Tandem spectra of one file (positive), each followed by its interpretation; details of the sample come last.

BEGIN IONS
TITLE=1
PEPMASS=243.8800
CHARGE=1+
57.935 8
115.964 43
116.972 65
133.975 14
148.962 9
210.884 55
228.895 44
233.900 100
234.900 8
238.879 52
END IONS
Reads as inorganic or metal-containing ion. (p = 0.80). Eluted at 7.8 min.

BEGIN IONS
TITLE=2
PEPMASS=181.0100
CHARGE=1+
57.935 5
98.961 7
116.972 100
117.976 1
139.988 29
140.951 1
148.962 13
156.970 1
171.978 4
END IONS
Reads as inorganic or metal-containing ion. (p = 0.80). Eluted at 7.8 min.

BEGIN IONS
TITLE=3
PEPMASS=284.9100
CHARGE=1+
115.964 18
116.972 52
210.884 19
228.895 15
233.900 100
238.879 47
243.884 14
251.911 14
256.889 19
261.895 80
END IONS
Reads as inorganic or metal-containing ion. (p = 0.80). Eluted at 7.8 min.

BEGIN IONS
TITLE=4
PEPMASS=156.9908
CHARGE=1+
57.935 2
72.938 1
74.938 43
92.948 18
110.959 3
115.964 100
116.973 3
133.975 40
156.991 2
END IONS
Reads as inorganic or metal-containing ion. (p = 0.80). Eluted at 7.8 min.

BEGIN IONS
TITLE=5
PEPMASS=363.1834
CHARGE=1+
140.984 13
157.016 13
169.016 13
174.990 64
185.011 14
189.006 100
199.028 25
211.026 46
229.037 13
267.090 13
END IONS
Reads as metal adduct ion. (p = 0.92). Eluted at 7.9 min.

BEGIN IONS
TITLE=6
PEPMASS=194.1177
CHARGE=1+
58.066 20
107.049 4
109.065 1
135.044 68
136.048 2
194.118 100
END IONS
[M]+ of C11H16NO2; best candidate, uncertain: (4-carboxyphenyl)methyl-trimethylazanium, C[N+](C)(C)Cc1ccc(C(=O)O)cc1. (p = 0.58). Eluted at 7.9 min.
Possible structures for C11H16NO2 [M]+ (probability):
  (4-carboxyphenyl)methyl-trimethylazanium, C[N+](C)(C)Cc1ccc(C(=O)O)cc1 0.58
  (3-carboxyphenyl)methyl-trimethylazanium, C[N+](C)(C)Cc1cccc(C(=O)O)c1 0.06
  other 0.36
Peak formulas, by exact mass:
  194.118 precursor
  135.044 C8H7O2+
  107.049 C7H7O+
  58.066 C3H8N+

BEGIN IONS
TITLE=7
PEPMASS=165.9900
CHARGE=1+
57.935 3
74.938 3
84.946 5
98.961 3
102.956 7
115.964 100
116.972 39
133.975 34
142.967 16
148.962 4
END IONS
Reads as inorganic or metal-containing ion. (p = 0.80). Eluted at 7.9 min.

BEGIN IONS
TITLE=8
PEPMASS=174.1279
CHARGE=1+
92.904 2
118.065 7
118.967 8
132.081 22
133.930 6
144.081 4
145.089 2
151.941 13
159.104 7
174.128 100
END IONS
[M+H]+ of C12H15N, probably 2,2,4-Trimethyl-1,2-dihydroquinoline, CC1=CC(C)(C)Nc2ccccc21. (p = 0.79). Eluted at 8.0 min.
Possible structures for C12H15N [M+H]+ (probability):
  2,2,4-Trimethyl-1,2-dihydroquinoline, CC1=CC(C)(C)Nc2ccccc21 0.79
  other 0.21
Peak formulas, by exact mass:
  174.128 precursor
  159.104 C11H13N+•
  145.089 C10H11N+•
  144.081 C10H10N+
  132.081 C9H10N+
  118.065 C8H8N+

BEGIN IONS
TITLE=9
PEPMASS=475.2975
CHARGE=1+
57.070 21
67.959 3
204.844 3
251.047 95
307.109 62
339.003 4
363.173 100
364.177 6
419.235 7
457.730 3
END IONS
[M+H]+ of C28H43O4P; best candidate, uncertain: bis(2,4-ditert-butylphenyl) hydrogen phosphate, CC(C)(C)c1ccc(OP(=O)(O)Oc2ccc(C(C)(C)C)cc2C(C)(C)C)c(C(C)(C)C)c1. (p = 0.58). Eluted at 8.0 min.
Possible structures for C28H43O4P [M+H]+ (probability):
  bis(2,4-ditert-butylphenyl) hydrogen phosphate, CC(C)(C)c1ccc(OP(=O)(O)Oc2ccc(C(C)(C)C)cc2C(C)(C)C)c(C(C)(C)C)c1 0.58
  other 0.42
Peak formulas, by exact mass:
  419.235 C24H36O4P+
  363.173 C20H28O4P+
  307.109 C16H20O4P+
  251.047 C12H12O4P+
  57.070 C4H9+

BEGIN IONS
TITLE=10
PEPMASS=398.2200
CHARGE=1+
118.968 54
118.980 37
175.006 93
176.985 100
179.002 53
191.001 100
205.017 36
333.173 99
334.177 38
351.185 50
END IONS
Formula candidates: C17H36NO7S+, score 0.15. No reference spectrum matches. Eluted at 8.0 min.

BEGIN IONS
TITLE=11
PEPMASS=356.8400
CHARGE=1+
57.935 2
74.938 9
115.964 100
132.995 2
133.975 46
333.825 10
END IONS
Reads as inorganic or metal-containing ion. (p = 0.80). Eluted at 8.1 min.

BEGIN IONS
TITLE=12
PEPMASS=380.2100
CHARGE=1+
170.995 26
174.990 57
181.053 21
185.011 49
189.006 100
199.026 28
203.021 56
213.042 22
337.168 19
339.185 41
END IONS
Reads as metal adduct ion. (p = 0.87). Eluted at 8.1 min.

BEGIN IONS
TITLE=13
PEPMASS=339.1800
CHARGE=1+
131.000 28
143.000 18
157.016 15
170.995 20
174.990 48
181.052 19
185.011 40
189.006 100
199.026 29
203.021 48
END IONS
Reads as metal adduct ion. (p = 0.66). Eluted at 8.1 min.

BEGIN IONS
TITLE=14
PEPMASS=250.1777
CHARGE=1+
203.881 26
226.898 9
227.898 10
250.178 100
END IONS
Ion formula C13H25NNaO2+; adduct and structure open. Another ion of the same compound would help confirm this. Eluted at 8.1 min.

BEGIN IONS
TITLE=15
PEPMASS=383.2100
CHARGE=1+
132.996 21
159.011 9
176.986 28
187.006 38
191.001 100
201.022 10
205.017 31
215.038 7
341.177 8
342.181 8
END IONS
Formula candidates: C17H35O7S+, score 0.81. If right, neutral C17H34O7S, [M+H]+. Under C17H35O7S+: fragments: 205.017 C7H9O5S+, 201.022 C8H9O4S+, 191.001 C6H7O5S+, 187.006 C7H7O4S+, 176.986 C5H5O5S+, 159.011 C6H7O3S+, 132.996 C4H5O3S+. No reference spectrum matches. Eluted at 8.2 min.

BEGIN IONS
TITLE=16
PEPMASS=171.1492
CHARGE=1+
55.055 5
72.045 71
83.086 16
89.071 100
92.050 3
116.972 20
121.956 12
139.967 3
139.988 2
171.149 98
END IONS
[M+H]+ of C9H18N2O; best candidate, uncertain: 3-Cyclohexyl-1,1-dimethylurea, CN(C)C(=O)NC1CCCCC1. (p = 0.57). Eluted at 8.2 min.
Possible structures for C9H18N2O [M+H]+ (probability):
  3-Cyclohexyl-1,1-dimethylurea, CN(C)C(=O)NC1CCCCC1 0.57
  other 0.43
Peak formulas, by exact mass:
  171.149 precursor
  89.071 C3H9N2O+
  83.086 C6H11+
  72.045 C3H6NO+
  55.055 C4H7+

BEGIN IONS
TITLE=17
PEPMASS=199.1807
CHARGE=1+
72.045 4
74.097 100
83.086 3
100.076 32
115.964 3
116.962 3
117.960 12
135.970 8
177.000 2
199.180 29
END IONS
Ion C11H23N2O+, likely [M+H]+ of C11H22N2O; structure open. (p = 0.75). Eluted at 8.3 min.
Possible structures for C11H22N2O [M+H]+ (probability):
  3-cyclohexyl-1,1-diethylurea, CCN(CC)C(=O)NC1CCCCC1 0.49
  other 0.51
Peak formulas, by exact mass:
  199.180 precursor
  100.076 C5H10NO+
  74.097 C4H12N+
  72.045 C3H6NO+

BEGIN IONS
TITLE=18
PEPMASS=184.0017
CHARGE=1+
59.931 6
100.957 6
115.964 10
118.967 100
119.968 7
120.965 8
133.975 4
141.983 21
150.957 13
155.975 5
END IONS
Reads as inorganic or metal-containing ion. (p = 0.80). Eluted at 8.3 min.

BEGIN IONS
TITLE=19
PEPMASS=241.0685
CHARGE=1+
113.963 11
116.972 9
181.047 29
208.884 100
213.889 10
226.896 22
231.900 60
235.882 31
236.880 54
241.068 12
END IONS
Reads as inorganic or metal-containing ion. (p = 0.80). Eluted at 8.3 min.

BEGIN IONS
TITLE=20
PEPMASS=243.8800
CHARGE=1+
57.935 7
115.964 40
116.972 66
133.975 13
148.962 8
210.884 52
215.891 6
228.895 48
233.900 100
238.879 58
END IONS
Reads as inorganic or metal-containing ion. (p = 0.80). Eluted at 8.3 min.

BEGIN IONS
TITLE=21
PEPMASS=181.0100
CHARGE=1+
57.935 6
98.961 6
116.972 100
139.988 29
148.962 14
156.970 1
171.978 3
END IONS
Reads as inorganic or metal-containing ion. (p = 0.80). Eluted at 8.3 min.

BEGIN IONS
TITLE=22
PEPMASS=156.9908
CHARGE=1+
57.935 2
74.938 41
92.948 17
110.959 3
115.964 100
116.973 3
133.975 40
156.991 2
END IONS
Reads as inorganic or metal-containing ion. (p = 0.80). Eluted at 8.3 min.

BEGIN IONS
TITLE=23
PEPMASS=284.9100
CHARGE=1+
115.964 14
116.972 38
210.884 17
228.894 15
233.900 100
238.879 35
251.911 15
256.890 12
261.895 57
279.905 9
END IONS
Reads as inorganic or metal-containing ion. (p = 0.80). Eluted at 8.4 min.

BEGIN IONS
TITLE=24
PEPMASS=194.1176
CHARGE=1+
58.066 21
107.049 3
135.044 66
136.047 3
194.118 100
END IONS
[M]+ of C11H16NO2; best candidate, uncertain: (4-carboxyphenyl)methyl-trimethylazanium, C[N+](C)(C)Cc1ccc(C(=O)O)cc1. (p = 0.58). Eluted at 8.4 min.
Possible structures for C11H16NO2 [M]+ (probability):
  (4-carboxyphenyl)methyl-trimethylazanium, C[N+](C)(C)Cc1ccc(C(=O)O)cc1 0.58
  (3-carboxyphenyl)methyl-trimethylazanium, C[N+](C)(C)Cc1cccc(C(=O)O)c1 0.06
  other 0.36
Peak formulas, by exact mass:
  194.118 precursor
  135.044 C8H7O2+
  107.049 C7H7O+
  58.066 C3H8N+

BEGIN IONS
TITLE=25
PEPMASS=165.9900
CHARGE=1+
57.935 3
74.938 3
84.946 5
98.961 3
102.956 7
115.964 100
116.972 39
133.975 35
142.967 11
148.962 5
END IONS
Reads as inorganic or metal-containing ion. (p = 0.80). Eluted at 8.4 min.

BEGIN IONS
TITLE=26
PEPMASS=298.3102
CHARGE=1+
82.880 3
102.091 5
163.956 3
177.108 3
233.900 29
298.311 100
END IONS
Ion formula probably C19H40NO+. Eluted at 8.5 min.

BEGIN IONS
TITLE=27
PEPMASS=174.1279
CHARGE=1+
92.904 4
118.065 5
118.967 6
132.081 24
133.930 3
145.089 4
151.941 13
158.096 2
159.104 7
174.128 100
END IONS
[M+H]+ of C12H15N, probably 2,2,4-Trimethyl-1,2-dihydroquinoline, CC1=CC(C)(C)Nc2ccccc21. (p = 0.80). Eluted at 8.5 min.
Possible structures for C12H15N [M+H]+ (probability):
  2,2,4-Trimethyl-1,2-dihydroquinoline, CC1=CC(C)(C)Nc2ccccc21 0.80
  other 0.20
Peak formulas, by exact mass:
  174.128 precursor
  159.104 C11H13N+•
  158.096 C11H12N+
  145.089 C10H11N+•
  132.081 C9H10N+
  118.065 C8H8N+

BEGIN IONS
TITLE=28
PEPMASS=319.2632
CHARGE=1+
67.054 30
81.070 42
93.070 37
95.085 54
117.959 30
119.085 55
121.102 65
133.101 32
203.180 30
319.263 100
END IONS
A weak lead: FA 20:3;O methyl ester, C21H36O3, [M+H-H2O]+. (p = 0.71). Eluted at 8.5 min.
Peak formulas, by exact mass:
  319.263 precursor
  203.180 C15H23+
  133.101 C10H13+
  121.102 C9H13+
  119.085 C9H11+
  95.085 C7H11+
  93.070 C7H9+
  81.070 C6H9+
  67.054 C5H7+

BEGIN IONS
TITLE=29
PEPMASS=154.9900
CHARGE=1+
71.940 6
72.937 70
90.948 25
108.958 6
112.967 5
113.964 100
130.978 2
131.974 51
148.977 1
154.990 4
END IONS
Reads as inorganic or metal-containing ion. (p = 0.80). Eluted at 8.5 min.

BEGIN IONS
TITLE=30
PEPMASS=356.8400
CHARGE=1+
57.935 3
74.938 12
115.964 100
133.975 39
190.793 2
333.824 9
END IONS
Reads as inorganic or metal-containing ion. (p = 0.80). Eluted at 8.6 min.

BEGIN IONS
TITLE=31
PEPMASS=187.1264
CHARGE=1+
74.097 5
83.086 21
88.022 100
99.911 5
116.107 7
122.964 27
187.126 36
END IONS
[M+H]+ of C9H18N2S; best candidate, uncertain: 3-cyclohexyl-1,1-dimethylthiourea, CN(C)C(=S)NC1CCCCC1. (p = 0.62). Eluted at 8.6 min.
Possible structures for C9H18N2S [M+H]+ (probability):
  3-cyclohexyl-1,1-dimethylthiourea, CN(C)C(=S)NC1CCCCC1 0.62
  other 0.38
Peak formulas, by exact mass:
  187.126 precursor
  88.022 C3H6NS+
  83.086 C6H11+
  74.097 C4H12N+

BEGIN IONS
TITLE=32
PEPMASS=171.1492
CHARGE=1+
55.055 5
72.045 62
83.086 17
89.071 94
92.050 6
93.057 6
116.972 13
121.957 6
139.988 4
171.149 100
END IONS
[M+H]+ of C9H18N2O; best candidate, uncertain: 3-Cyclohexyl-1,1-dimethylurea, CN(C)C(=O)NC1CCCCC1. (p = 0.58). Eluted at 8.7 min.
Possible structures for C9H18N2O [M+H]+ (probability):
  3-Cyclohexyl-1,1-dimethylurea, CN(C)C(=O)NC1CCCCC1 0.58
  other 0.42
Peak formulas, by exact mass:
  171.149 precursor
  92.050 C6H6N+
  89.071 C3H9N2O+
  83.086 C6H11+
  72.045 C3H6NO+
  55.055 C4H7+

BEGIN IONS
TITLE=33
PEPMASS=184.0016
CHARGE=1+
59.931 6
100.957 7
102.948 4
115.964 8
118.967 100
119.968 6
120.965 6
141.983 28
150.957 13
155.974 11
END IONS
Reads as inorganic or metal-containing ion. (p = 0.80). Eluted at 8.8 min.

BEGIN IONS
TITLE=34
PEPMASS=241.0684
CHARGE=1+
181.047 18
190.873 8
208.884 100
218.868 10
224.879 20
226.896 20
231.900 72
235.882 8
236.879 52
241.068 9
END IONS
Ion formula C9H14NaO6+; adduct and structure open. Much of the strong signal is not assigned to this ion. Eluted at 8.8 min.

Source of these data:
Sample origin: Mus musculus
Instrument: Q Exactive
Preparation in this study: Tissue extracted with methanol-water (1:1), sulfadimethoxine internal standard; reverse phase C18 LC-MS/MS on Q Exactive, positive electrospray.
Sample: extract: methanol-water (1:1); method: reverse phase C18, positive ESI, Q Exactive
Dataset: ABX 3D Mouse Plates 1-16
